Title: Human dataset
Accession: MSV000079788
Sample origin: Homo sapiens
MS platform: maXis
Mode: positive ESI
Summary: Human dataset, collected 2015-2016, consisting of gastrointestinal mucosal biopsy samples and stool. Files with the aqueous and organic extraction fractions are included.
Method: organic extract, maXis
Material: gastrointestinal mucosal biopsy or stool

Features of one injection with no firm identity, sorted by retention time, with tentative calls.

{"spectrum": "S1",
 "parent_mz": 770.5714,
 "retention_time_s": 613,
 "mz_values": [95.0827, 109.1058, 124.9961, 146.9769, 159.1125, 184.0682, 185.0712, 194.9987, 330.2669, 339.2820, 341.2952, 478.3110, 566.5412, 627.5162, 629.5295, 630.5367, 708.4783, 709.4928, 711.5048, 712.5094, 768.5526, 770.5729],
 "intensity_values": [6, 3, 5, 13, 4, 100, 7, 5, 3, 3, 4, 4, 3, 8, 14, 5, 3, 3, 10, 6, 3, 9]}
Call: Ion formula C43H81NO8P+; adduct and structure open. Much of the strong signal is not assigned to this ion.

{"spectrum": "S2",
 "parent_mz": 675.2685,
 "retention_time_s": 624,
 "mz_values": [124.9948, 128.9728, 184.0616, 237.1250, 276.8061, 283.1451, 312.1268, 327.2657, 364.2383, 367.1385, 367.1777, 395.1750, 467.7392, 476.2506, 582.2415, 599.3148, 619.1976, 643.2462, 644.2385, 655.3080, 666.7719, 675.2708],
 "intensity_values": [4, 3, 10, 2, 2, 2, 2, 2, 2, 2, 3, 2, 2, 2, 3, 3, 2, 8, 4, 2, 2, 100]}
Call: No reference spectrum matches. Formula: undetermined. Neutral losses: CH4O to 643.2462.

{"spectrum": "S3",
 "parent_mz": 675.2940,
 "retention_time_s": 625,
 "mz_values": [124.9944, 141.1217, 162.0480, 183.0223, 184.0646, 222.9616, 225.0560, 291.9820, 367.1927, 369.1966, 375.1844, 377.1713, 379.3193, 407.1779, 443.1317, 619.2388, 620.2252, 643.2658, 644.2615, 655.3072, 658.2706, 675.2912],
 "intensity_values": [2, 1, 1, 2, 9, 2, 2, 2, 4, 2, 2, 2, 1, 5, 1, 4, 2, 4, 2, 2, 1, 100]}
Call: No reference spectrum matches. Formula: undetermined. Neutral losses: NH3 to 658.2706, CH4O to 643.2658.

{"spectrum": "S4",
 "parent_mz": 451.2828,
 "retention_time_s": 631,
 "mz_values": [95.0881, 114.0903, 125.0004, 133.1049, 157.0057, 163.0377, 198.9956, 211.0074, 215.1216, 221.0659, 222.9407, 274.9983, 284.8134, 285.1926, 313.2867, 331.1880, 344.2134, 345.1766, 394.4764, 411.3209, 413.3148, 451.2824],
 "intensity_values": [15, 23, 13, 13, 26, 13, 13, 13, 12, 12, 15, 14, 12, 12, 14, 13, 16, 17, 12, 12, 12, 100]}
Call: Tentative composition C22H44O7P+. A better scan would help confirm this.

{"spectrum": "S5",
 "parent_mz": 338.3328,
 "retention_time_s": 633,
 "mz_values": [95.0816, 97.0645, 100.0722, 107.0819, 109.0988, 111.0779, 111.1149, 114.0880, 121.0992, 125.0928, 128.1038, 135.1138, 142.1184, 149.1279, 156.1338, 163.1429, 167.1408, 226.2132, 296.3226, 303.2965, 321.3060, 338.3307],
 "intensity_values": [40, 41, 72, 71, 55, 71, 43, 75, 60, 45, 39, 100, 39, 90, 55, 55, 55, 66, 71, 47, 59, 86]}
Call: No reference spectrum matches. Formula: undetermined. Neutral losses: NH3 to 321.3060, H2O + NH3 to 303.2965, C2H2O to 296.3226.

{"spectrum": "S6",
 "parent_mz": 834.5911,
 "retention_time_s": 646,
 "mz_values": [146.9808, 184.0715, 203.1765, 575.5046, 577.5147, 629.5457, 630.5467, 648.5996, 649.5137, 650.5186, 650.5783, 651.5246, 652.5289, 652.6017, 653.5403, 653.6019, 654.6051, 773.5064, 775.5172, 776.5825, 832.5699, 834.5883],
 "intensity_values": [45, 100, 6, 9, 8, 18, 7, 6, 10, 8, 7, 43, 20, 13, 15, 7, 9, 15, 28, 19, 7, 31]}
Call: Tentatively the lipid PC 40:6 (C48H84NO8P, [M+H]+). A better scan would help confirm this.
Peak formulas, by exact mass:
652.6017 C44H78NO2+
577.5147 C37H69O4+

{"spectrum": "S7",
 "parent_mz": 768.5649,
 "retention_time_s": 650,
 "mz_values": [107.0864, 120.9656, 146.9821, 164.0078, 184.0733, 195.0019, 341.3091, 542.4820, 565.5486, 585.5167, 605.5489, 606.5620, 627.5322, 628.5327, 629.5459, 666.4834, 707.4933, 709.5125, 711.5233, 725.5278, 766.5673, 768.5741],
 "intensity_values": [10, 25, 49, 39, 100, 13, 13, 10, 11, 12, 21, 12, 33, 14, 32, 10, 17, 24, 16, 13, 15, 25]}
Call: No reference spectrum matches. Formula: undetermined. Fragments with one fitting formula: 107.0864 C8H11+.

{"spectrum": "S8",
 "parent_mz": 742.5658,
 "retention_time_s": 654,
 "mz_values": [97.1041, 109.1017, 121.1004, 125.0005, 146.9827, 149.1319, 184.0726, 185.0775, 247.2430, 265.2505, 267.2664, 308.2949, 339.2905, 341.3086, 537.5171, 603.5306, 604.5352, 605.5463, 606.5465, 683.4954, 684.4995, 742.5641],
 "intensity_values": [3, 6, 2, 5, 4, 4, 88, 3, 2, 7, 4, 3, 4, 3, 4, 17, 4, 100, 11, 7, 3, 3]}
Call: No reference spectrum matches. Candidate ion formulas, none certain: C40H82NNaO7P+, score 0.12. Fragments with one fitting formula: 109.1017 C8H13+.

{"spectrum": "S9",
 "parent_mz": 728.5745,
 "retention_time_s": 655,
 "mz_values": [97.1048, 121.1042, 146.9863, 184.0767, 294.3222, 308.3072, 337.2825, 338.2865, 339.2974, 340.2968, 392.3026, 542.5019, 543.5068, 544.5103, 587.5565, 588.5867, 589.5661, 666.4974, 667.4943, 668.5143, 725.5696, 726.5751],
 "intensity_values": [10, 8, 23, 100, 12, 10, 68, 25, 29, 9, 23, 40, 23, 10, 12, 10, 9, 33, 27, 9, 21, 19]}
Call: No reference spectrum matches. Formula: undetermined. Neutral losses: C2H8NO4P to 587.5565.

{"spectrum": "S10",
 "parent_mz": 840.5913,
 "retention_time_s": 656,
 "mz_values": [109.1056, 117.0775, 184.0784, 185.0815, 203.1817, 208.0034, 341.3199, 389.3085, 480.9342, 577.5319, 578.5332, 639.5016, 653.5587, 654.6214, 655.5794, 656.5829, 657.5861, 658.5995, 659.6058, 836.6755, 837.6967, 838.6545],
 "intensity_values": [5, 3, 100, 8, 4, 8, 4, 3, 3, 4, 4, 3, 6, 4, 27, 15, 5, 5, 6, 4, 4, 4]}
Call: Tentative composition C48H84NNaO7P+. This ion alone may not settle the call.

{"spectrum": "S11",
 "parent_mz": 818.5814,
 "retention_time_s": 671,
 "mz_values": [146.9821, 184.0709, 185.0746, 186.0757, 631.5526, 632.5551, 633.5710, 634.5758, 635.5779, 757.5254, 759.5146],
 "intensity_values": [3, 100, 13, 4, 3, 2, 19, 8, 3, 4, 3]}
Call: Tentative composition C44H85NO10P+. This spectrum alone may not be enough to confirm it.

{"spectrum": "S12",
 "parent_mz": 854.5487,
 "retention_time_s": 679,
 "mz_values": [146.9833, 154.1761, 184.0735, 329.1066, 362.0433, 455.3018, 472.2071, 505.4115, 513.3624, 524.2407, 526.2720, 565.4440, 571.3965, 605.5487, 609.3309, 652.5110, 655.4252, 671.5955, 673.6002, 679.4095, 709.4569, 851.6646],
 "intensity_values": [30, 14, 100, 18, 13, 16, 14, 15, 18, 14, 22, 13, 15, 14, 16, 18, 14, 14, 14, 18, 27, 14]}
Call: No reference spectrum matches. Formula: undetermined.

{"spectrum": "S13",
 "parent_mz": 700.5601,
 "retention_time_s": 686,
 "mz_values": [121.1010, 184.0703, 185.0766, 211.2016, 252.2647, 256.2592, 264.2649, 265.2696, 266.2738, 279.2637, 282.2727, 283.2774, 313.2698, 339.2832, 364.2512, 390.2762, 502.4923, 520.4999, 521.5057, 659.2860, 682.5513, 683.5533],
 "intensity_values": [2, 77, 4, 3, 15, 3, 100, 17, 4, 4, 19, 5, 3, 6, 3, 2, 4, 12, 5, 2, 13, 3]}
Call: Tentative composition C40H79NO6P+. This ion alone may not settle the call. Much of the strong signal is not assigned to this ion.

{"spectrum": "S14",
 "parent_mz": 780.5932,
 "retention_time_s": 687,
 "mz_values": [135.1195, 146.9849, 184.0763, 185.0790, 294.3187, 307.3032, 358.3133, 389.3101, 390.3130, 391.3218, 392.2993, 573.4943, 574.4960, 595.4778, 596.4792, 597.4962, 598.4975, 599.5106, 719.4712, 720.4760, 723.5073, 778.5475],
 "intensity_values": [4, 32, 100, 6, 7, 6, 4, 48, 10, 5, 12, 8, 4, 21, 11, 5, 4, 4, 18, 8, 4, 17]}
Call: Tentative composition C45H83NO7P+.
Peak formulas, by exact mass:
596.4792 C35H67NO4P+
146.9849 C4H4O4P+

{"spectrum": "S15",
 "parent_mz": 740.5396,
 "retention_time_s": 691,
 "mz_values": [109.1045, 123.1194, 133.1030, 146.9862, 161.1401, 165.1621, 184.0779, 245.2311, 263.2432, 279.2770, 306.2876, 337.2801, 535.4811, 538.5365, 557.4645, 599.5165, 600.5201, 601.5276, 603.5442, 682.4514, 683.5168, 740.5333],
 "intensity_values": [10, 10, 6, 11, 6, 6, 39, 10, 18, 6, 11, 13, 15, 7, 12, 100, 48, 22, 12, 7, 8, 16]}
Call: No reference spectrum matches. Formula: undetermined. Neutral losses: C2H8NO4P to 599.5165. Fragments with one fitting formula: 161.1401 C6H17N4O+.
